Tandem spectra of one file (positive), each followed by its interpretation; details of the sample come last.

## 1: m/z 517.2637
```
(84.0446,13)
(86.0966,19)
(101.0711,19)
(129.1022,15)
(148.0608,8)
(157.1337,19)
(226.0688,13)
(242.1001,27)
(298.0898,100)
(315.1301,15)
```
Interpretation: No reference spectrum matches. Formula: undetermined. Small ions: 157.1337 C8H17N2O+, 101.0711 C4H9N2O+, 86.0966 C5H12N+, 84.0446 C4H6NO+. Commonly read as 86.0966 (leucine or isoleucine immonium), though other structures fit. RT 0.6 min.

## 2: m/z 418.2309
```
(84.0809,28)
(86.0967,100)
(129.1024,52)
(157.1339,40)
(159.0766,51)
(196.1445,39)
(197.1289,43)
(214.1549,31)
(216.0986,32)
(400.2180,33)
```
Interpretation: Best ion formula, uncertain: C17H32N5O7+. RT 0.7 min.
Peaks: 400.2180: C17H30N5O6+ (H2O lost); 216.0986: C8H14N3O4+; 214.1549: C10H20N3O2+; 197.1289: C10H17N2O2+; 196.1445: C10H18N3O+; 159.0766: C6H11N2O3+; 157.1339: C8H17N2O+; 129.1024: C6H13N2O+; 86.0967: C5H12N+; 84.0809: C5H10N+

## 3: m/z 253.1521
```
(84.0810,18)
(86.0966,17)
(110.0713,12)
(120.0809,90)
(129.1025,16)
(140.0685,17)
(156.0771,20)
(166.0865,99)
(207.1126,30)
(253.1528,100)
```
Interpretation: Ion C11H22N2NaO3+, likely [M+Na]+ of C11H22N2O3; structure open. Class: Carboxylic acids and derivatives. RT 1.2 min.
Peaks: 253.1528: C11H22N2NaO3+ precursor; 166.0865: C9H12NO2+ (C2H10NNaO lost); 140.0685: C5H11NNaO2+; 129.1025: C6H13N2O+; 120.0809: C8H10N+; 86.0966: C5H12N+; 84.0810: C5H10N+

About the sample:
Organism: Bacillus subtilis
Mass spectrometer: Q Exactive
Study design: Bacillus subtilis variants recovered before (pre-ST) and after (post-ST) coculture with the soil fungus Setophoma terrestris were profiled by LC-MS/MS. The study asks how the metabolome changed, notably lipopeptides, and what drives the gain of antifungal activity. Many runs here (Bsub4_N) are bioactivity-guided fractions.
Project: Bacillus-Fungus interaction IV
Accession: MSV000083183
